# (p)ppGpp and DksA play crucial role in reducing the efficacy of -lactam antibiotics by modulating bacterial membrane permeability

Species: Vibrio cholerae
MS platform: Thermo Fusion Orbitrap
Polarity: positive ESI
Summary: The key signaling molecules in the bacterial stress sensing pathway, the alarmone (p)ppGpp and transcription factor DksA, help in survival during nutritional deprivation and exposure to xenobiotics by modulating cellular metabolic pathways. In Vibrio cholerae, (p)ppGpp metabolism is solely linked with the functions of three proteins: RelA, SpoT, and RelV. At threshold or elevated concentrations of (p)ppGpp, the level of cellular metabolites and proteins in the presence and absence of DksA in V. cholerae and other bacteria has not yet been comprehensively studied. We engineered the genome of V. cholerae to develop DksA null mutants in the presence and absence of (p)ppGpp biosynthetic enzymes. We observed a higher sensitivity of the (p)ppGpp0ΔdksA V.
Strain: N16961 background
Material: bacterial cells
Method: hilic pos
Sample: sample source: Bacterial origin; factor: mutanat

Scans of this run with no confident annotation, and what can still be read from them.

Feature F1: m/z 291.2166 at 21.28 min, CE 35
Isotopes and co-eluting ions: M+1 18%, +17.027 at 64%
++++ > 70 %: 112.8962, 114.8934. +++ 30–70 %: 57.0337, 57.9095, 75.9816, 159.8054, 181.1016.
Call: Ion formula probably C15H31O5+. This scan alone may not settle the call. Some main peaks are unassigned, so the spectrum may be mixed.

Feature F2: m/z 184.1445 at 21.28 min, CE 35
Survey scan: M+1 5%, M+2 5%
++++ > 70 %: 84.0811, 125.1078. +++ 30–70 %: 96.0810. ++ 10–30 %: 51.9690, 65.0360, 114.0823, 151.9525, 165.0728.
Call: Ion formula probably C9H18N3O+. Estimated probability 0.82.
Peaks: m/z 84.0811 C5H10N+; m/z 96.0810 C6H10N+; m/z 125.1078 C7H13N2+

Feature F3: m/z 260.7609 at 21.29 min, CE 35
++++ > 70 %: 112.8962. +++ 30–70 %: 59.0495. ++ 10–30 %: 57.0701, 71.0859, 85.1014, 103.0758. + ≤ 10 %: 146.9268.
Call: No confident match or formula. The spectrum may be mixed.

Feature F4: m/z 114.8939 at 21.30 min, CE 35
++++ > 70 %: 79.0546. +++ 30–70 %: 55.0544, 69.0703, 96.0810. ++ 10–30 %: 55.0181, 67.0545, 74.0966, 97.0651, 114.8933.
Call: Unassigned.

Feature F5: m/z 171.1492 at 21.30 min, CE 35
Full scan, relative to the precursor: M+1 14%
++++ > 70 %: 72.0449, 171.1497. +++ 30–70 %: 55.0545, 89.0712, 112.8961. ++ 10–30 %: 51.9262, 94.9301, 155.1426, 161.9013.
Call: [M+H]+ of C9H18N2O; best candidate, uncertain: 3-Cyclohexyl-1,1-dimethylurea, CN(C)C(=O)NC1CCCCC1. Estimated probability 0.59.
Peaks: m/z 55.0545 C4H7+; m/z 72.0449 C3H6NO+; m/z 89.0712 C3H9N2O+; m/z 171.1497 precursor
Candidates for C9H18N2O [M+H]+, with the chance of each: 3-Cyclohexyl-1,1-dimethylurea, CN(C)C(=O)NC1CCCCC1, p=59%; N,N,4,4,6-pentamethyl-5,6-dihydro-1,3-oxazin-2-amine, CC1CC(C)(C)N=C(N(C)C)O1, p=5%; not listed, p=36%

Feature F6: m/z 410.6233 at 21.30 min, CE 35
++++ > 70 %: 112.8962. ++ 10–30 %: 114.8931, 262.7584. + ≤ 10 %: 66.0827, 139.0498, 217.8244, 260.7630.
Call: Reads as inorganic or metal-containing ion. This scan alone may not settle the call. Estimated probability 0.78.

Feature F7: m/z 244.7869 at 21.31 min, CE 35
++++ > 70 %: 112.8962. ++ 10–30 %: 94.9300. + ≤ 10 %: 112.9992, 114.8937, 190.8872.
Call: Reads as inorganic or metal-containing ion. This scan alone may not settle the call. Estimated probability 0.78.

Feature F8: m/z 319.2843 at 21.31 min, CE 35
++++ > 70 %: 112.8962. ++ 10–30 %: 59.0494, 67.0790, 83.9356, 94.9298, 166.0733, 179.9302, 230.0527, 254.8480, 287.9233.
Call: No annotation. The spectrum may be mixed.
